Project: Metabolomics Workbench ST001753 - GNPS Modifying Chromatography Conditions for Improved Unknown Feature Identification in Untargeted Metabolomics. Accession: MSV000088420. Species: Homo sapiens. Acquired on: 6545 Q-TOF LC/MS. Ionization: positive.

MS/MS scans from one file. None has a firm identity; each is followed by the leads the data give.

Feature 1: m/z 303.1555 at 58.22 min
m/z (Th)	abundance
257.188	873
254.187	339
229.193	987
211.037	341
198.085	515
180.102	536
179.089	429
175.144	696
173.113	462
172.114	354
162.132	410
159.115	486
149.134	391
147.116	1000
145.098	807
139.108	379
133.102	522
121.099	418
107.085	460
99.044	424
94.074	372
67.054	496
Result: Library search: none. Formula: undetermined. Small ions: 133.102 C10H13+, 67.054 C5H7+.

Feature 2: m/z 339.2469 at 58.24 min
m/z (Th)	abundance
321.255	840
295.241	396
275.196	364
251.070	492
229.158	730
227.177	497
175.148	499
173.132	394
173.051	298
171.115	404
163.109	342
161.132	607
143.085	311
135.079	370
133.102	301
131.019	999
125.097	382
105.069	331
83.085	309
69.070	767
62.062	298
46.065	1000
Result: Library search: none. Formula: undetermined. Small ions: 161.132 C12H17+, 133.102 C10H13+, 125.097 C8H13O+, 83.085 C6H11+, 69.070 C5H9+, 46.065 C2H8N+.

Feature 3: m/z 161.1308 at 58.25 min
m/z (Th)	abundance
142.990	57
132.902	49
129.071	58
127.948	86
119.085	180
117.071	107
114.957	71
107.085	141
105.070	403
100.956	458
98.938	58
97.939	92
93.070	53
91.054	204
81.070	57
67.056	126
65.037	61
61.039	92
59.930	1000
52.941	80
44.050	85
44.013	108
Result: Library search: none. Formula: undetermined. Small ions: 119.085 C9H11+, 107.085 C8H11+, 93.070 C7H9+, 91.054 C7H7+, 81.070 C6H9+, 44.050 C2H6N+. Often a marker: 91.054 (benzyl or tropylium); isomers are possible.

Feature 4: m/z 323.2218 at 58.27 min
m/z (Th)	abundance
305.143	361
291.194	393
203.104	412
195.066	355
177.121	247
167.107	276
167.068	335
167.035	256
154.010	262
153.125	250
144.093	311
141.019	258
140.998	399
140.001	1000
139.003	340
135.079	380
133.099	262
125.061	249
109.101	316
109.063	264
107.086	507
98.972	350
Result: Tentative composition C19H31O4+. Some main peaks are unassigned, so the spectrum may be mixed.

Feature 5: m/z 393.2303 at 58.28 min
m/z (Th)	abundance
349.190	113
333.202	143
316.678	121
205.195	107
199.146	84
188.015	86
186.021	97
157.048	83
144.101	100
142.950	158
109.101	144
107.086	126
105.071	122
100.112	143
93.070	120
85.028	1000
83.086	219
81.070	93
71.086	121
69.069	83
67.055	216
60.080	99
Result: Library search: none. Formula: undetermined. Small ions: 109.101 C8H13+, 107.086 C8H11+, 105.071 C8H9+, 100.112 C6H14N+, 93.070 C7H9+, 85.028 C4H5O2+, 83.086 C6H11+, 81.070 C6H9+, 71.086 C5H11+, 69.069 C5H9+, 67.055 C5H7+, 60.080 C3H10N+. Often a marker: 85.028 (the acylcarnitine marker); isomers are possible.

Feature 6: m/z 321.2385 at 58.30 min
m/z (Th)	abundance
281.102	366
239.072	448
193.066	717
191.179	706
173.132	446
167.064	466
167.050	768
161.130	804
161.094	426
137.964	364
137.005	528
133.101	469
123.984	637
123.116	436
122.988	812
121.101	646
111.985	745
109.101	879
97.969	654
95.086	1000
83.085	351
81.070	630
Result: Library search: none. Formula: undetermined. Small ions: 121.101 C9H13+, 109.101 C8H13+, 95.086 C7H11+, 83.085 C6H11+, 81.070 C6H9+.

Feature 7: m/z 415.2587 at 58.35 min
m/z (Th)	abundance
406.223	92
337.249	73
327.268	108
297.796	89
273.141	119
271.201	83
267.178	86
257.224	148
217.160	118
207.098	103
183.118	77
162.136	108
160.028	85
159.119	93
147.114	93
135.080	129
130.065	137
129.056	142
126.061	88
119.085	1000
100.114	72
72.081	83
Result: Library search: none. Formula: undetermined. Small ions: 130.065 C9H8N+, 119.085 C9H11+, 72.081 C4H10N+.

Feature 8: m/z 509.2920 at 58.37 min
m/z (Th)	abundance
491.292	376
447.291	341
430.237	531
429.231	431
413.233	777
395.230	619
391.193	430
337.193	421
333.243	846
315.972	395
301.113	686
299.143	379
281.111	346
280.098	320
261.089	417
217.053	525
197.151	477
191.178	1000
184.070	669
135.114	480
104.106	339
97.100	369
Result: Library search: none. Formula: undetermined. Small ions: 104.106 C5H14NO+, 97.100 C7H13+. Often a marker: 104.106 (choline); isomers are possible.

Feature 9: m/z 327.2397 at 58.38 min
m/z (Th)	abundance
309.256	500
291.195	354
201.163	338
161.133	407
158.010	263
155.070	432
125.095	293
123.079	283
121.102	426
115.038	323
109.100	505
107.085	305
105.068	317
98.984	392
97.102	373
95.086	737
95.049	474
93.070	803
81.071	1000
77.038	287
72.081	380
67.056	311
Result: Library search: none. Formula: undetermined. Small ions: 161.133 C12H17+, 115.038 C5H7O3+, 107.085 C8H11+, 97.102 C7H13+, 95.086 C7H11+, 93.070 C7H9+, 81.071 C6H9+, 77.038 C6H5+, 72.081 C4H10N+.

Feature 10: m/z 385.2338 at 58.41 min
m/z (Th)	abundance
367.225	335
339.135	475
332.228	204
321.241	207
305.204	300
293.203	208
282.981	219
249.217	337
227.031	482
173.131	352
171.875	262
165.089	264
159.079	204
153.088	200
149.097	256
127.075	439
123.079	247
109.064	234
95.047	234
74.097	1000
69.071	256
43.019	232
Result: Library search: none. Formula: undetermined. Small ions: 74.097 C4H12N+, 69.071 C5H9+.

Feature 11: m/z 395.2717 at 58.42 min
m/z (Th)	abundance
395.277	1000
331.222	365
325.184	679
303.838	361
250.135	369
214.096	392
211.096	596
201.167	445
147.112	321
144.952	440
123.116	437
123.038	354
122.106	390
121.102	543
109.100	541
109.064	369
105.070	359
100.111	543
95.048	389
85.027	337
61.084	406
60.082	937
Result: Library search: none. Formula: undetermined. Small ions: 147.112 C6H15N2O2+, 123.116 C9H15+, 121.102 C9H13+, 105.070 C8H9+, 100.111 C6H14N+.

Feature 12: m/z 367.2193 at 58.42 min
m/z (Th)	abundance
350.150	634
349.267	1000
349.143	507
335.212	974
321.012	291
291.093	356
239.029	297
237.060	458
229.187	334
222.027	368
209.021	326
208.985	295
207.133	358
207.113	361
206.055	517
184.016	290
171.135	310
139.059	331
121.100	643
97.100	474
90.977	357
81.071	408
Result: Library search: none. Formula: undetermined. Small ions: 97.100 C7H13+.

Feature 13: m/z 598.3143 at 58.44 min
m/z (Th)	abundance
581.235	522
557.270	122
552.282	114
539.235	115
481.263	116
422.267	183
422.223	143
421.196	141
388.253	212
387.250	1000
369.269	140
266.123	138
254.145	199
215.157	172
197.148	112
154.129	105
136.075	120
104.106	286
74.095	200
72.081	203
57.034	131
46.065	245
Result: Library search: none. Formula: undetermined. Small ions: 74.095 C4H12N+, 72.081 C4H10N+, 57.034 C3H5O+, 46.065 C2H8N+.

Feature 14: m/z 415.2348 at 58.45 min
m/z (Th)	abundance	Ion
354.816	70
340.272	66
313.670	105
297.224	68
250.144	83	C14H20NO3+
211.099	65
210.088	104	C9H12N3O3+
201.164	139	C15H21+
172.095	66
159.083	66
126.019	73	C5H4NO3+
120.089	95
119.085	1000	C9H11+
109.100	70	C8H13+
97.101	75	C7H13+
85.028	216	C4H5O2+
76.038	171
69.069	83	C5H9+
69.035	95	C4H5O+
67.054	69	C5H7+
57.034	78	C3H5O+
43.019	107	C2H3O+
Result: Tentative composition C22H31N4O4+. The call may need more than this one scan.
Ranked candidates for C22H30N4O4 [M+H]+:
Tentoxin, CC(C)CC1NC(=O)C(C)N(C)C(=O)CNC(=O)C(=Cc2ccccc2)N(C)C1=O 26%
other 74%

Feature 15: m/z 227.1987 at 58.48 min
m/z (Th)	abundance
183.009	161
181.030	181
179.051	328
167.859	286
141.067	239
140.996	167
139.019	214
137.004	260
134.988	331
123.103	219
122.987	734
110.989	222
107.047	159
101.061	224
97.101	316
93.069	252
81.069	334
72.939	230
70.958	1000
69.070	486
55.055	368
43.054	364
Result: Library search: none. Formula: undetermined. Small ions: 97.101 C7H13+, 81.069 C6H9+.

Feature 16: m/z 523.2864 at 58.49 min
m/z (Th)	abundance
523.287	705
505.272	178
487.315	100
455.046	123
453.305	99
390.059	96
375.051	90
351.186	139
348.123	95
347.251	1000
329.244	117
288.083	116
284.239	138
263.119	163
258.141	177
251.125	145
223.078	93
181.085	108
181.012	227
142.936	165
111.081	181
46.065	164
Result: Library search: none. Formula: undetermined. Neutral losses: H2O to 505.272, C6H8O6 to 347.251. Small ions: 46.065 C2H8N+.

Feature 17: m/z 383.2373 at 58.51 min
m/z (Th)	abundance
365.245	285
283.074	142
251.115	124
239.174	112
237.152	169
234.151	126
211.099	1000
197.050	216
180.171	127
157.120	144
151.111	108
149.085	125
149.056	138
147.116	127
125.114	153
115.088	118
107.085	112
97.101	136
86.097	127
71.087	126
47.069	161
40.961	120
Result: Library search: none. Formula: undetermined. Small ions: 107.085 C8H11+, 97.101 C7H13+, 86.097 C5H12N+.

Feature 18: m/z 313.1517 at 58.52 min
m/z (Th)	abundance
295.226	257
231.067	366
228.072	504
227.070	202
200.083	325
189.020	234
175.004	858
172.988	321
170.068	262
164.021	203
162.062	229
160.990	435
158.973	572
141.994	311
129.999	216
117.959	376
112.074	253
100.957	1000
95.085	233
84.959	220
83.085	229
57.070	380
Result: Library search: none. Formula: undetermined. Small ions: 83.085 C6H11+, 57.070 C4H9+.

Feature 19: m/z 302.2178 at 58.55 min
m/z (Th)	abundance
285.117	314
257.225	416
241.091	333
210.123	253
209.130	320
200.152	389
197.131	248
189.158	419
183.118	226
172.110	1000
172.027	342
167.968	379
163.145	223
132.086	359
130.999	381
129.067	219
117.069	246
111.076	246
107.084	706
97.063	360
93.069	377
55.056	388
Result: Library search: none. Formula: undetermined. Small ions: 93.069 C7H9+.

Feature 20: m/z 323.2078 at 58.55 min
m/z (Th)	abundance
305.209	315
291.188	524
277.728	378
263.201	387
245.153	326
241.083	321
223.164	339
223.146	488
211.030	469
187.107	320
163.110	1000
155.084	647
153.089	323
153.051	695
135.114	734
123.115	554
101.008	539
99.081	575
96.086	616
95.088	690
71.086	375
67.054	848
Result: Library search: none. Formula: undetermined. Small ions: 99.081 C6H11O+, 71.086 C5H11+, 67.054 C5H7+.

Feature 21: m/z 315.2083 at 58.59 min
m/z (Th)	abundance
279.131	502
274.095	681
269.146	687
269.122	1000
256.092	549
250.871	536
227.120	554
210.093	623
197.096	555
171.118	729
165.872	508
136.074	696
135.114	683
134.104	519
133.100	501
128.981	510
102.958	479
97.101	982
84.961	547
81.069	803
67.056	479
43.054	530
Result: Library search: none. Formula: undetermined. Small ions: 171.118 C13H15+, 97.101 C7H13+, 81.069 C6H9+, 43.054 C3H7+.

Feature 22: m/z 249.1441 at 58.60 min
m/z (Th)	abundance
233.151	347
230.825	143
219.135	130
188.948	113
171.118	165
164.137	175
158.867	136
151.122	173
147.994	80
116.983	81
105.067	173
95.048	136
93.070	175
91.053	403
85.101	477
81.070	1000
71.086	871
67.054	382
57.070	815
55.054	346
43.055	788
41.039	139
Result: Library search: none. Ranked ion formulas (unconfirmed): C10H21N2O5+ (score 0.27, explains 68%). Small ions: 171.118 C13H15+, 93.070 C7H9+, 85.101 C6H13+, 81.070 C6H9+, 71.086 C5H11+, 67.054 C5H7+, 57.070 C4H9+, 55.054 C4H7+, 43.055 C3H7+, 41.039 C3H5+.
